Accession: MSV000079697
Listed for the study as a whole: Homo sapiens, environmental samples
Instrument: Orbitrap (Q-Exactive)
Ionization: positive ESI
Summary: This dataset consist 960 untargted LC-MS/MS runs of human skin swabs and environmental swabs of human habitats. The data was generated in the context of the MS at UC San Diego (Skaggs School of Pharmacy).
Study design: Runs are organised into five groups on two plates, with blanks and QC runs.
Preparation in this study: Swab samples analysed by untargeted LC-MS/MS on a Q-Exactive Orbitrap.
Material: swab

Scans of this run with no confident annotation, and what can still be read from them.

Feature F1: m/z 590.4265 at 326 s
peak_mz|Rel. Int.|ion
85.102|214|C6H13+
87.045|150|C4H7O2+
89.060|1000|
90.064|51|
121.065|221|C8H9O+
131.072|48|
133.086|715|
134.089|51|
147.080|92|C10H11O+
149.096|59|C10H13O+
165.091|179|C10H13O2+
177.112|215|
209.117|58|C12H17O3+
247.206|219|C17H27O+
248.209|50|
291.232|322|C19H31O2+
292.235|84|
335.257|55|
447.259|106|C22H39O9+ loss of C9H21N
573.401|136|C31H57O9+ loss of NH3
574.405|66|
590.429|54|C31H60NO9+ (precursor)
Assignment: [M+NH4]+ of C31H56O9; a weak lead is CCCCCCCCCc1ccc(OCCOCCOCCOCCOCCOCCOCCOCCO)cc1 or something close to it. Class: Phenol ethers. (p = 0.52).
Ranked candidates for C31H56O9 [M+NH4]+: CCCCCCCCCc1ccc(OCCOCCOCCOCCOCCOCCOCCOCCO)cc1 30%; CCCCCCC(C)(C)c1ccc(OCCOCCOCCOCCOCCOCCOCCOCCO)cc1 20%; something else 50%

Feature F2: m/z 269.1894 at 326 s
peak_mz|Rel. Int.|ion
81.070|142|C6H9+ loss of C13H16O
83.086|106|C6H11+ loss of C13H14O
85.065|44|C5H9O+ loss of C14H16
95.086|174|C7H11+ loss of C12H14O
97.102|106|C7H13+ loss of C12H12O
107.086|48|C8H11+ loss of C11H14O
109.102|118|C8H13+ loss of C11H12O
111.117|61|C8H15+ loss of C11H10O
121.103|50|
123.117|83|C9H15+ loss of C10H10O
133.101|47|C10H13+ loss of C9H12O
135.117|60|C10H15+ loss of C9H10O
147.117|44|C11H15+ loss of C8H10O
173.132|133|C13H17+ loss of C6H8O
199.112|379|C14H15O+ loss of C5H10
200.115|64|
209.132|56|C16H17+ loss of C3H8O
217.195|78|
225.221|98|
228.232|209|
235.205|69|
269.189|1000|C19H25O+ (precursor)
Assignment: Best ion formula, uncertain: C19H25O+. This scan alone may not settle the call. (p = 0.75)

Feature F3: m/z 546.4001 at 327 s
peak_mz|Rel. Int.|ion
85.102|205|C6H13+
87.045|94|C4H7O2+
89.060|1000|
90.064|42|
93.070|40|
121.065|344|C8H9O+
133.086|751|
134.089|49|
147.080|91|C10H11O+
163.112|43|C11H15O+
165.091|230|C10H13O2+
177.112|205|
209.117|109|C12H17O3+
247.205|221|C17H27O+
248.209|41|
291.231|311|C19H31O2+
292.235|76|
335.258|77|
403.232|198|C20H35O8+ loss of C9H21N
404.235|53|
529.373|187|C29H53O8+ loss of NH3
530.377|81|
Assignment: [M+NH4]+ of C29H52O8; a weak lead is CCCCCCCCCc1ccc(OCCOCCOCCOCCOCCOCCOCCO)cc1 or something close to it. (p = 0.52).
Ranked candidates for C29H52O8 [M+NH4]+: CCCCCCCCCc1ccc(OCCOCCOCCOCCOCCOCCOCCO)cc1 22%; CCCCCCC(C)(C)c1ccc(OCCOCCOCCOCCOCCOCCOCCO)cc1 18%; something else 60%

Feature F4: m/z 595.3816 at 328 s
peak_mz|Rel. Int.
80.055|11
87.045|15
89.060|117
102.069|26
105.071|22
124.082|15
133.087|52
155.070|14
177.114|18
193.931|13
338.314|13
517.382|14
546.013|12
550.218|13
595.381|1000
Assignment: Composition C31H56NaO9+; not identified further. Another ion of the same compound would help confirm this.

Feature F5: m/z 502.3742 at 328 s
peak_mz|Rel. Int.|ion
85.102|245|C6H13+
87.045|70|C4H7O2+
89.060|1000|
93.070|70|C7H9+
121.065|534|C8H9O+
122.070|47|
133.086|735|
134.089|58|
147.080|111|C10H11O+
149.096|65|C10H13O+
165.091|417|C10H13O2+
177.112|236|
209.117|158|C12H17O3+
247.205|227|C17H27O+
271.158|48|
291.231|374|
292.235|80|
335.263|51|
359.206|510|C18H31O7+ loss of C9H21N
360.211|107|
485.346|271|C27H49O7+ loss of NH3
486.352|120|
Assignment: [M+NH4]+ of C27H48O7; a weak lead is CCCCCCCCCc1ccc(OCCOCCOCCOCCOCCOCCO)cc1 or something close to it. (p = 0.51).
Ranked candidates for C27H48O7 [M+NH4]+: CCCCCCC(C)(C)c1ccc(OCCOCCOCCOCCOCCOCCO)cc1 21%; CCCCCCCCCc1ccc(OCCOCCOCCOCCOCCOCCO)cc1 14%; something else 65%

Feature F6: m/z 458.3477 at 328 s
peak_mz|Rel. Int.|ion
85.102|245|C6H13+
89.060|956|
90.064|53|
93.070|89|C7H9+
121.065|814|C8H9O+
122.070|70|
133.086|694|
147.082|77|
165.091|528|C10H13O2+
166.096|71|
177.114|106|
209.117|239|C12H17O3+
247.205|185|C17H27O+
291.232|223|
292.238|58|
315.147|63|
315.180|1000|C16H27O6+ loss of C9H21N
316.184|254|
323.254|87|
345.243|78|C22H33O3+ loss of C3H15NO3
441.320|260|C25H45O6+ loss of NH3
442.324|92|
Assignment: [M+NH4]+ of C25H44O6; a weak lead is CCCCCCCCCc1ccc(OCCOCCOCCOCCOCCO)cc1 or something close to it. Class: Benzene and substituted derivatives. (p = 0.51).
Ranked candidates for C25H44O6 [M+NH4]+: CCCCCCC(C)(C)c1ccc(OCCOCCOCCOCCOCCO)cc1 28%; CCCCCCCCCc1ccc(OCCOCCOCCOCCOCCO)cc1 14%; something else 58%

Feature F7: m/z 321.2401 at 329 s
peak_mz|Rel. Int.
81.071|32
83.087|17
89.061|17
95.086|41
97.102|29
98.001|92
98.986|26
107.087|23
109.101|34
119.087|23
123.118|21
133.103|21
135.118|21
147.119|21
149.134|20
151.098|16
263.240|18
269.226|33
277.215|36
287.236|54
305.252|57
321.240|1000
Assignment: Ion C18H34NaO3+, likely [M+Na]+ of C18H34O3; structure open.

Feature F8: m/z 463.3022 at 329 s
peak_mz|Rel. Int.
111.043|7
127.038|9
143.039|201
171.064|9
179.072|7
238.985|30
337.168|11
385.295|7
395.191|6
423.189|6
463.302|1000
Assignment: Composition C25H44NaO6+; not identified further. Another ion of the same compound would help confirm this.

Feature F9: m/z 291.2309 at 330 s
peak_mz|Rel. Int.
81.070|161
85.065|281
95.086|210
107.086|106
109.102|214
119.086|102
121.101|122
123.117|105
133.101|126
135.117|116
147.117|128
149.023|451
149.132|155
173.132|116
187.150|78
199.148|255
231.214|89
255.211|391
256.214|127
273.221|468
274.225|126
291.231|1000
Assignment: Best ion formula, uncertain: C17H32NaO2+.

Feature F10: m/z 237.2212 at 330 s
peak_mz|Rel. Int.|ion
81.070|336|C6H9+ loss of C10H20O
83.086|255|C6H11+ loss of C10H18O
85.029|158|
89.061|86|
95.086|374|C7H11+ loss of C9H18O
97.102|204|C7H13+ loss of C9H16O
99.044|115|
105.034|1000|
107.086|85|C8H11+ loss of C8H18O
109.102|249|C8H13+ loss of C8H16O
111.117|86|C8H15+ loss of C8H14O
121.101|171|C9H13+ loss of C7H16O
123.117|174|C9H15+ loss of C7H14O
133.065|135|
135.117|180|C10H15+ loss of C6H14O
137.132|105|C10H17+ loss of C6H12O
149.133|141|C11H17+ loss of C5H12O
161.096|191|
163.148|121|C12H19+ loss of C4H10O
183.081|192|
219.211|268|C16H27+ loss of H2O
237.221|492|C16H29O+ (precursor)
Assignment: Composition C16H29O+; not identified further. (p = 1.00)

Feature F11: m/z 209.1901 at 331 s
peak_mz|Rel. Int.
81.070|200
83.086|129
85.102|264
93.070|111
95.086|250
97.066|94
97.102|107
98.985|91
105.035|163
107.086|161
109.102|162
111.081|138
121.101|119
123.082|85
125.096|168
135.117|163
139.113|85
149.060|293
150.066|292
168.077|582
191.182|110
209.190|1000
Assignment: Composition C14H25O+; not identified further.

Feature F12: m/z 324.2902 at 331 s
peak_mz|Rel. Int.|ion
81.070|707|C6H9+
83.086|707|C6H11+
85.102|610|C6H13+
93.070|370|C7H9+
95.086|707|C7H11+
97.065|345|C6H9O+
97.102|638|C7H13+
107.086|451|C8H11+
109.101|527|C8H13+
111.081|267|C7H11O+
111.117|324|C8H15+
121.101|603|C9H13+
123.117|337|C9H15+
125.096|353|C8H13O+ loss of C12H25NO
135.117|780|C10H15+ loss of C10H23NO2
139.112|414|C9H15O+ loss of C11H23NO
149.132|589|C11H17+ loss of C9H21NO2
153.127|352|C10H17O+ loss of C10H21NO
163.148|449|C12H19+ loss of C8H19NO2
177.164|266|C13H21+ loss of C7H17NO2
247.242|1000|C18H31+ loss of C2H7NO2
265.252|921|C18H33O+ loss of C2H5NO
Assignment: Best ion formula, uncertain: C20H38NO2+. (p = 0.89)

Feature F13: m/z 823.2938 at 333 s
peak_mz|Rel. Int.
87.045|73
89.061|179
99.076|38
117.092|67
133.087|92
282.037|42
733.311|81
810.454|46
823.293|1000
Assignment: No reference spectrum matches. Formula: undetermined. By mass alone: 133.087 C6H13O3+, 117.092 C6H13O2+.

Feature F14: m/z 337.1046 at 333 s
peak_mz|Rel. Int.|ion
81.070|193|C6H9+
83.086|182|C6H11+
85.066|38|C5H9O+
85.102|131|C6H13+
89.060|339|
93.071|76|
95.086|258|C7H11+
97.102|159|C7H13+
107.087|98|
109.101|168|C8H13+
121.102|106|C9H13+
123.118|105|
133.087|94|
133.102|38|C10H13+
135.118|74|
137.134|64|
149.073|71|
149.134|91|
151.096|264|
291.235|74|
319.301|40|
337.104|1000|C18H18NaO5+ (precursor)
Assignment: Best ion formula, uncertain: C18H18NaO5+. This scan alone may not settle the call. (p = 0.85)

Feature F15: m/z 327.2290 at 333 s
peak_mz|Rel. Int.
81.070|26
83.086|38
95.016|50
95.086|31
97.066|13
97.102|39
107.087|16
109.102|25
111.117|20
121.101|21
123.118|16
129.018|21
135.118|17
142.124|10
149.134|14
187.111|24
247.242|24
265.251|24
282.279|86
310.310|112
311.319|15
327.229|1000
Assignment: Composition C20H32NaO2+; not identified further. Another ion of the same compound would help confirm this.

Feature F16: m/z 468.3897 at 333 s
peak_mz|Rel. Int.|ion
85.102|165|C6H13+
89.060|1000|
133.086|530|
177.112|192|
257.251|84|
283.175|198|C12H27O7+ loss of C12H27N
451.363|164|C24H51O7+ loss of NH3
452.375|80|
Assignment: Ion C24H54NO7+, likely [M+NH4]+ of C24H50O7; structure open. (p = 0.82).
Ranked candidates for C24H50O7 [M+NH4]+: Hexaethylene glycol monododecyl ether, CCCCCCCCCCCCOCCOCCOCCOCCOCCOCCO 38%; CCCCCCCCCCC(C)OCCOCCOCCOCCOCCOCCO (in silico) 5%; something else 57%

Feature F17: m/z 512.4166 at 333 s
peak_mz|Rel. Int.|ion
85.102|132|
87.045|64|C4H7O2+
89.060|1000|C4H9O2+
133.086|481|C6H13O3+
177.112|174|C8H17O4+
221.142|33|
256.263|218|
283.267|142|
327.206|109|
343.227|30|
467.845|37|
495.398|132|
Assignment: Ion C26H58NO8+, likely [M+NH4]+ of C26H54O8; structure open. This scan alone may not settle the call. (p = 0.85).
Ranked candidates for C26H54O8 [M+NH4]+: Dodecylheptaglycol, CCCCCCCCCCCCOCCOCCOCCOCCOCCOCCOCCO 27%; CCCCCCCCCCC(C)OCCOCCOCCOCCOCCOCCOCCO (in silico) 4%; something else 69%

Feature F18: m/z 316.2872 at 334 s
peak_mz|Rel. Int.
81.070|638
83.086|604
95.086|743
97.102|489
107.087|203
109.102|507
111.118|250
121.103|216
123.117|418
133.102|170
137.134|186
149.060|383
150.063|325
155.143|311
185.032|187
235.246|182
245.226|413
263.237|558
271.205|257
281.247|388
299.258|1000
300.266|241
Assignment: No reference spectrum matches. Formula: undetermined. By mass alone: 109.102 C8H13+, 97.102 C7H13+, 95.086 C7H11+, 83.086 C6H11+, 81.070 C6H9+.

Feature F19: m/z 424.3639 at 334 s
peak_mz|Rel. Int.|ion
85.102|178|C6H13+
89.060|1000|
90.064|32|
133.086|568|
177.114|106|
239.149|221|C10H23O6+ loss of C12H27N
281.139|85|
365.193|284|
366.200|34|
385.182|38|
407.337|216|C22H47O6+ loss of NH3
Assignment: [M+NH4]+ of C22H46O6; probably Laureth-5, CCCCCCCCCCCCOCCOCCOCCOCCOCCO or a near isomer. Class: Organooxygen compounds. (p = 0.71).
Ranked candidates for C22H46O6 [M+NH4]+: Laureth-5, CCCCCCCCCCCCOCCOCCOCCOCCOCCO 71%; something else 29%

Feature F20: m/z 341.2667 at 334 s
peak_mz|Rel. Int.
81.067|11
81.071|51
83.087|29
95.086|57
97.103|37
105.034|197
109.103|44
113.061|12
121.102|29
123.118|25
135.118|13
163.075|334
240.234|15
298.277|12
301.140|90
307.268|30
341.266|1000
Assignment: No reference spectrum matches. Formula: undetermined. By mass alone: 123.118 C9H15+, 95.086 C7H11+, 81.071 C6H9+.

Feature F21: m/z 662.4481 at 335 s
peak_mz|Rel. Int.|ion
85.102|473|C6H13+
87.045|268|C4H7O2+
89.060|1000|C4H9O2+
117.056|113|C5H9O3+
121.065|416|C8H9O+
131.072|136|
133.086|783|C6H13O3+
147.080|196|C10H11O+
149.098|123|
161.083|115|C10H11NO+•
165.091|294|C10H13O2+
177.113|279|C8H17O4+
205.107|258|C9H17O5+
209.120|135|C15H15N+•
247.205|566|C17H27O+
291.232|742|C19H31O2+
292.239|102|
335.264|123|
343.227|163|C22H31O3+
491.291|125|
617.436|130|
662.447|673|C34H64NO11+ (precursor)
Assignment: Tentatively CCCCCCCCCc1ccc(OCCOCCOCCOCCOCCOCCOCCOCCOCCC(=O)O)cc1 (C34H60O11, [M+NH4]+). (p = 0.56).
Ranked candidates for C34H60O11 [M+NH4]+: CCCCCCCCCc1ccc(OCCOCCOCCOCCOCCOCCOCCOCCOCCC(=O)O)cc1 56%; CCCCCCCCCc1ccc(OCCOCCOCCOCCOCCOCCOCCOCCOCC(=O)OC)cc1 5%; CCCCCCCCc1ccc(OCCOCCOCCOCCOCCOCCOCCOCCOCCOCC=O)cc1 3%; something else 36%

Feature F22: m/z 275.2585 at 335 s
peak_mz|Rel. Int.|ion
81.071|79|C6H9+ loss of C10H26O3
85.102|330|C6H13+ loss of C10H22O3
89.060|1000|
90.064|69|
95.087|91|
107.071|774|C4H11O3+ loss of C12H24
108.075|64|
109.103|90|
133.103|38|
135.118|71|C10H15+ loss of C6H20O3
149.134|31|
175.149|33|
231.211|150|
235.171|36|
259.208|38|
Assignment: Ion C16H35O3+, likely [M+H]+ of C16H34O3; structure open. This scan alone may not settle the call. (p = 0.73).
Ranked candidates for C16H34O3 [M+H]+: 2-(2-dodecoxyethoxy)ethanol, CCCCCCCCCCCCOCCOCCO 35%; something else 65%
